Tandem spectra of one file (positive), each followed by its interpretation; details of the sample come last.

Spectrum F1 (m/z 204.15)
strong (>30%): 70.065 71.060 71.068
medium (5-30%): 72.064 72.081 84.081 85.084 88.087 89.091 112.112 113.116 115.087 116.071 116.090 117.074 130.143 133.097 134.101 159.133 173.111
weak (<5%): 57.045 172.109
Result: Small ions: 112.112 C7H14N+, 84.081 C5H10N+, 72.081 C4H10N+, 71.060 C3H7N2+, 70.065 C4H8N+. Often a marker: 70.065 (proline immonium); isomers are possible. Elutes at 15.9 min.

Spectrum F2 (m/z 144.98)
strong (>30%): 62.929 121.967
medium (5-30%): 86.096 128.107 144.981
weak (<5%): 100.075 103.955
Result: Reads as inorganic or metal-containing ion. A better scan would help confirm this. Confidence 0.78. Elutes at 16.0 min.

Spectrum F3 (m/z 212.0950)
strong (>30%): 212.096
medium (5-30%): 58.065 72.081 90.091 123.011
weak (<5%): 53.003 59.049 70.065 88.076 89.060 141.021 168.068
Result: Small ions: 90.091 C4H12NO+, 88.076 C4H10NO+, 72.081 C4H10N+, 70.065 C4H8N+, 59.049 C3H7O+, 58.065 C3H8N+. Elutes at 16.0 min.

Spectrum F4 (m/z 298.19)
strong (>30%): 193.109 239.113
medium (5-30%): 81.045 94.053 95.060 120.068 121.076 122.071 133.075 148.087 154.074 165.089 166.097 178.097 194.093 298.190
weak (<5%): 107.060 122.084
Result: Small ions: 166.097 C8H12N3O+, 148.087 C8H10N3+, 122.071 C6H8N3+, 121.076 C7H9N2+, 95.060 C5H7N2+, 81.045 C4H5N2+. Elutes at 16.1 min.

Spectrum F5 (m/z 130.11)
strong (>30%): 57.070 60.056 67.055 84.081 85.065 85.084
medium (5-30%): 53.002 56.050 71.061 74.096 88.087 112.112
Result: Small ions: 88.087 C3H10N3+, 85.065 C5H9O+, 84.081 C5H10N+, 74.096 C4H12N+, 71.061 C3H7N2+, 57.070 C4H9+, 56.050 C3H6N+. Often a marker: 84.081 (lysine or pipecolate immonium); isomers are possible. Elutes at 16.1 min.

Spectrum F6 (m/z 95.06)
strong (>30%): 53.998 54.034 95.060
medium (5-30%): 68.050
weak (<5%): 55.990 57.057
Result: Small ions: 68.050 C4H6N+, 54.034 C3H4N+. Elutes at 16.1 min.

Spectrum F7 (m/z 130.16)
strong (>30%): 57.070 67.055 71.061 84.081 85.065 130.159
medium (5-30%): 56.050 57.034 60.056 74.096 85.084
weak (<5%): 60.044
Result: Small ions: 74.096 C4H12N+, 57.070 C4H9+. Elutes at 16.0 min.

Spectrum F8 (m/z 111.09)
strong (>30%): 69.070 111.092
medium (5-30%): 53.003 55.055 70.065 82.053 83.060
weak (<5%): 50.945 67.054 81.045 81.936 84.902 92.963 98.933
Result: Small ions: 83.060 C4H7N2+, 70.065 C4H8N+, 69.070 C5H9+. Elutes at 16.0 min.

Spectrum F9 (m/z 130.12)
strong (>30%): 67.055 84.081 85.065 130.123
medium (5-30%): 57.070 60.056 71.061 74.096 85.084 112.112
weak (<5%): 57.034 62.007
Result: Small ions: 84.081 C5H10N+, 74.096 C4H12N+, 71.061 C3H7N2+. Often a marker: 84.081 (lysine or pipecolate immonium); isomers are possible. Elutes at 16.1 min.

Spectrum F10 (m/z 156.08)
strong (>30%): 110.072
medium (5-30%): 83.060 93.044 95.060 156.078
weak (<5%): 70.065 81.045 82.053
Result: No annotation. Elutes at 16.0 min.

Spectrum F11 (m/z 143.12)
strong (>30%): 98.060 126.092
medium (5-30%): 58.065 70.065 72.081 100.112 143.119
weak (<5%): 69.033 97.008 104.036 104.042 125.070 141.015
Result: Small ions: 126.092 C7H12NO+, 100.112 C6H14N+, 72.081 C4H10N+, 70.065 C4H8N+, 58.065 C3H8N+. Elutes at 15.9 min.

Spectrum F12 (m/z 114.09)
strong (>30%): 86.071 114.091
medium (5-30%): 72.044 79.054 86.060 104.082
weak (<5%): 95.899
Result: Small ions: 86.071 C3H8N3+, 86.060 C4H8NO+, 72.044 C3H6NO+. Elutes at 16.0 min.

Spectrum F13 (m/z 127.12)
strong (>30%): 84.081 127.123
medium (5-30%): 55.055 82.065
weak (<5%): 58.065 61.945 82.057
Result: Unknown. Elutes at 16.0 min.

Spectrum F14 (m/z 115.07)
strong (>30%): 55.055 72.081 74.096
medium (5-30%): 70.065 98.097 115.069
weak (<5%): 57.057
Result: Unassigned. Elutes at 16.0 min.

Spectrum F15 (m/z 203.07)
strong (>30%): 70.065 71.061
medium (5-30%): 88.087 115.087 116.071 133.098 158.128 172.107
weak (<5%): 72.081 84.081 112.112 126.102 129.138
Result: Small ions: 115.087 C5H11N2O+, 88.087 C3H10N3+, 71.061 C3H7N2+, 70.065 C4H8N+. Often a marker: 70.065 (proline immonium); isomers are possible. Elutes at 16.0 min.

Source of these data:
Organism or sample type: Homo sapiens
Mass spectrometer: Q Exactive
Preparation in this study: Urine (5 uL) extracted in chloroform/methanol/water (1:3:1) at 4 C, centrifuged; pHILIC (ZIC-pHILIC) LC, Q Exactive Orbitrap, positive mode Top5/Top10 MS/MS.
Method: pHILIC, Q Exactive, positive mode MS/MS
Extract: chloroform/methanol/water (1:3:1)
Material: urine
Smoking: ExSmoker
Clinical group: resistant hypertension patients
Title: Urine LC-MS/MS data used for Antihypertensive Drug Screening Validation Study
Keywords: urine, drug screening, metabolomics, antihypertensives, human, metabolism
